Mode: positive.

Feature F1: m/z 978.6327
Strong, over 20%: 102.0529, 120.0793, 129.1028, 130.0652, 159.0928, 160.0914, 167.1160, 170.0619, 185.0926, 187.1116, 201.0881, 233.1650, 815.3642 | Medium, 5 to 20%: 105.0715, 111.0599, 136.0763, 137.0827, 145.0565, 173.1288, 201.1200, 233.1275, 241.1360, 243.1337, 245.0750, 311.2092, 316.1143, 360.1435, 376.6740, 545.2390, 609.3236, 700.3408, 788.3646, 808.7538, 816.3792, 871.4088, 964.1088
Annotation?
Small ions: 136.0763 C8H10NO+, 130.0652 C9H8N+. Commonly read as 136.0763 (tyrosine immonium), 130.0652 (indole methylene), though other structures fit. No formula scored well. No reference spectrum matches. Retention 5.7 min.

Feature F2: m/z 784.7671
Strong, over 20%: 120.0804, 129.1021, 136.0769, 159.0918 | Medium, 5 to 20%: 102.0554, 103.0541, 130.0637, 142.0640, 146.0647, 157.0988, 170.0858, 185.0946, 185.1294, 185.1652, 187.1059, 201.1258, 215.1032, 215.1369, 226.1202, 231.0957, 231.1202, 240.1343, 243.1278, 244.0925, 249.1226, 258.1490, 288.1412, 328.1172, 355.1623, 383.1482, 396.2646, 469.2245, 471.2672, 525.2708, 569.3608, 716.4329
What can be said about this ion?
Small ions: 103.0541 C8H7+, 102.0554 C4H8NO2+. No formula scored well. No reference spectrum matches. Retention 5.7 min.

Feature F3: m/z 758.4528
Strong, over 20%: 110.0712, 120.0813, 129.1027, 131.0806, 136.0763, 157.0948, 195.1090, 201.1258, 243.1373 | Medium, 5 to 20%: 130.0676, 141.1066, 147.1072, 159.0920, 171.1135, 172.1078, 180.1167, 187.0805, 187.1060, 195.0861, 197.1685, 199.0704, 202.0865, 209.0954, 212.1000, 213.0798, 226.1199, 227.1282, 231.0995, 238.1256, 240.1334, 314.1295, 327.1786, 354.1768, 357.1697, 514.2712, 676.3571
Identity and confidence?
Small ions: 136.0763 C8H10NO+, 131.0806 C5H11N2O2+. Commonly read as 136.0763 (tyrosine immonium), though other structures fit. No formula scored well. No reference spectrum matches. Retention 5.7 min.

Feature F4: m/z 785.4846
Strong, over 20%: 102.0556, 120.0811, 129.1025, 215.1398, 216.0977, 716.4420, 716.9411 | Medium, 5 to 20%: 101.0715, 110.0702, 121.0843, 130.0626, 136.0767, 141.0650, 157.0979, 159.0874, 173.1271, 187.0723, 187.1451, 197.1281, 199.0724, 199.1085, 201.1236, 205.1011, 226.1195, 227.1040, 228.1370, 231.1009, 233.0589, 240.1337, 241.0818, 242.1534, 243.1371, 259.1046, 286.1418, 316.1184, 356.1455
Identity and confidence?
Small ions: 102.0556 C4H8NO2+, 101.0715 C4H9N2O+. No formula scored well. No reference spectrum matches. Retention 5.7 min.

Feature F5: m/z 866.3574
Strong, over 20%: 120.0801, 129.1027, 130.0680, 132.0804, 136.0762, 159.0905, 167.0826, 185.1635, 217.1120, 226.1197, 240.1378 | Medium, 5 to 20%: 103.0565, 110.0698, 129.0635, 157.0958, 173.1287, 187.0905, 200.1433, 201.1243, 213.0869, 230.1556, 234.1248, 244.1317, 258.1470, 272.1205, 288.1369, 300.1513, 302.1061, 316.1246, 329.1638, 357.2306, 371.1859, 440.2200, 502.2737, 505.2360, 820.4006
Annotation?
Small ions: 136.0762 C8H10NO+, 132.0804 C9H10N+. Commonly read as 136.0762 (tyrosine immonium), though other structures fit. No formula scored well. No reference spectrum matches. Retention 5.7 min.

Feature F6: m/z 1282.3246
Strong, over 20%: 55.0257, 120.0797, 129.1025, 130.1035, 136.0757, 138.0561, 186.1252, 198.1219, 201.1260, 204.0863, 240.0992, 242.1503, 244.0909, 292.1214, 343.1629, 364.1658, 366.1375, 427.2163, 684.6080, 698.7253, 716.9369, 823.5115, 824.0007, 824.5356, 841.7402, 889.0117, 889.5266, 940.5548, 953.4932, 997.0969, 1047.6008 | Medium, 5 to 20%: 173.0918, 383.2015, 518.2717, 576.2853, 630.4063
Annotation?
Ion formula probably C63H58Cl2N9O17+. Retention 5.7 min.
Assigned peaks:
- 136.0757 = C8H10NO+
- 173.0918 = C7H13N2O3+
- 201.1260 = C14H17O+

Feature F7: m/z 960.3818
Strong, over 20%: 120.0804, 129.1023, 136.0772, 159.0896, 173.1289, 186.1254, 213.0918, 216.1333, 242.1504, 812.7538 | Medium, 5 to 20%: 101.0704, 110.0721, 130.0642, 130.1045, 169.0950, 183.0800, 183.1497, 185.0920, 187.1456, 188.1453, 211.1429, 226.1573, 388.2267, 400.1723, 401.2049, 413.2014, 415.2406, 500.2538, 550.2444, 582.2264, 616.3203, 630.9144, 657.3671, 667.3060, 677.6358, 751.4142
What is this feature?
Small ions: 101.0704 C4H9N2O+. No formula scored well. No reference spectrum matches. Retention 5.7 min.

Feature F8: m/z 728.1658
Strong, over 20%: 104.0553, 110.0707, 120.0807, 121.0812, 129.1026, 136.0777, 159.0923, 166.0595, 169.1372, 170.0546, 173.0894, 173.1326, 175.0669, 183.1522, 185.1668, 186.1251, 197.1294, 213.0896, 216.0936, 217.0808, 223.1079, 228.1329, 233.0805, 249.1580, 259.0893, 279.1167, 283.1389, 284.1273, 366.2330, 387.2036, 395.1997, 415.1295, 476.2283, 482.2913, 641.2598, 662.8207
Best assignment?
Small ions: 173.1326 C13H17+, 170.0546 C6H8N3O3+. No formula scored well. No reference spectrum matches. Retention 5.7 min.

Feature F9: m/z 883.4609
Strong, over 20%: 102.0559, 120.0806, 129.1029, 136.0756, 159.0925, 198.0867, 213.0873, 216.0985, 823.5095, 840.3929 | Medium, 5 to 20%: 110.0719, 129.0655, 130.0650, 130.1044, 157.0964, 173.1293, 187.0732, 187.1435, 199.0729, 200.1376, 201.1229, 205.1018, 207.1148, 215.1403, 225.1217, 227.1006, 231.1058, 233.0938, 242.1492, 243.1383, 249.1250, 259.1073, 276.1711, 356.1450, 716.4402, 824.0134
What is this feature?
Small ions: 130.0650 C9H8N+, 102.0559 C4H8NO2+. No formula scored well. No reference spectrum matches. Retention 5.8 min.

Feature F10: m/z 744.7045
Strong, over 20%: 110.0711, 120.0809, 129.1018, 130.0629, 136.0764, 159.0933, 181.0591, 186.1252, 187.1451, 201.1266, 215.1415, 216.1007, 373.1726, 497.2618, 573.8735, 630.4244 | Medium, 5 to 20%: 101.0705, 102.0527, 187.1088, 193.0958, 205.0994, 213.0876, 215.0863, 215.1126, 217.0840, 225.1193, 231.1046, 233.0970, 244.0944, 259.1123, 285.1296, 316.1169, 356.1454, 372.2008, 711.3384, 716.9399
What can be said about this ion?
Small ions: 136.0764 C8H10NO+, 101.0705 C4H9N2O+. Commonly read as 136.0764 (tyrosine immonium), though other structures fit. No formula scored well. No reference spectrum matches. Retention 5.8 min.

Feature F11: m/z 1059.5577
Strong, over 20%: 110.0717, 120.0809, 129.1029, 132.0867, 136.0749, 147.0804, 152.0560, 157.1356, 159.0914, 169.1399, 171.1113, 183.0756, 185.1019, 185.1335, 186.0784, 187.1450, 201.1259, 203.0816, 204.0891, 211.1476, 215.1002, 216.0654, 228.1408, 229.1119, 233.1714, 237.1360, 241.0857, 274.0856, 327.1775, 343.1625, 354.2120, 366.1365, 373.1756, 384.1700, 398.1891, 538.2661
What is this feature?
No formula scored well. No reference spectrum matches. Retention 5.8 min.

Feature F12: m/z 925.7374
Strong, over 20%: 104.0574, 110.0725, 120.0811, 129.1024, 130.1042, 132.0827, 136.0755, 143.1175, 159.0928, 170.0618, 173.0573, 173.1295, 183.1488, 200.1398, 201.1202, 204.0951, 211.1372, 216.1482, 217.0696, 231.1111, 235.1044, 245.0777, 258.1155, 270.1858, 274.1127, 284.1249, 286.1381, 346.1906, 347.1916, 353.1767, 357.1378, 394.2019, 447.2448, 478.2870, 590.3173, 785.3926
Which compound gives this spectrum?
No formula scored well. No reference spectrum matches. Retention 5.8 min.

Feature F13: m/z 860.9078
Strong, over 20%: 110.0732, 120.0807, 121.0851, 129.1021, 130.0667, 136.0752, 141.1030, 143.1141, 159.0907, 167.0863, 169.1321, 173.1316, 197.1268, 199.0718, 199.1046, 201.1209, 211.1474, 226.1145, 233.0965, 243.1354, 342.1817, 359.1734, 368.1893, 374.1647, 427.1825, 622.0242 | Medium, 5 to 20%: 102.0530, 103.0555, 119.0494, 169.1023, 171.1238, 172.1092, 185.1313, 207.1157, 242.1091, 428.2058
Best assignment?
Small ions: 141.1030 C7H13N2O+. No formula scored well. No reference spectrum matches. Retention 5.8 min.

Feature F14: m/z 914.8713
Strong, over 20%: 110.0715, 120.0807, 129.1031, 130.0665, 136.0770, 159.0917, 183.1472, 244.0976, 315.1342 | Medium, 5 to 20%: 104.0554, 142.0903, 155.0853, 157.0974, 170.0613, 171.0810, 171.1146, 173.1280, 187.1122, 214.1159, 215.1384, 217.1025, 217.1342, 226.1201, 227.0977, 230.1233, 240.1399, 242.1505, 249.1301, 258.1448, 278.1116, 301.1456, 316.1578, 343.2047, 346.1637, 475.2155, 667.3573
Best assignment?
Small ions: 155.0853 C12H11+. No formula scored well. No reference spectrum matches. Retention 5.8 min.

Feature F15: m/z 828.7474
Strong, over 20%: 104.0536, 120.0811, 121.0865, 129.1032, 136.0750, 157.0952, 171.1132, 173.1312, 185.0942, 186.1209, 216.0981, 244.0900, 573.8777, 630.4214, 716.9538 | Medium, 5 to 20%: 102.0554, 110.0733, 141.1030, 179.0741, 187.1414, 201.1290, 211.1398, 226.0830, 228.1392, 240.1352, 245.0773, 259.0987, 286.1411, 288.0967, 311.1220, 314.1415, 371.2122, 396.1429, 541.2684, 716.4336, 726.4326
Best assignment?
Small ions: 141.1030 C7H13N2O+, 102.0554 C4H8NO2+. No formula scored well. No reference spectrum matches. Retention 5.9 min.

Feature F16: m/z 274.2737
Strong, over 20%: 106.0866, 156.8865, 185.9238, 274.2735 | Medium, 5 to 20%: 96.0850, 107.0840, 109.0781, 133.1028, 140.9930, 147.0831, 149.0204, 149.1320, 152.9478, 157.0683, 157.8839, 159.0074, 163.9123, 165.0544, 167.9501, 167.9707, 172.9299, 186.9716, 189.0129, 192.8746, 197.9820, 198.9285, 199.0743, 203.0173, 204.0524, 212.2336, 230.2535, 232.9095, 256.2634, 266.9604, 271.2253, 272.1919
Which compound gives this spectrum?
Composition C16H36NO2+; not identified further. Some main peaks are unassigned, so the spectrum may be mixed. Retention 5.9 min.

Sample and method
MS platform: maXis
Method: aqueous extract, maXis
Run type: blank
Study: Human dataset
Tags: Human, Gastrointestinal tract
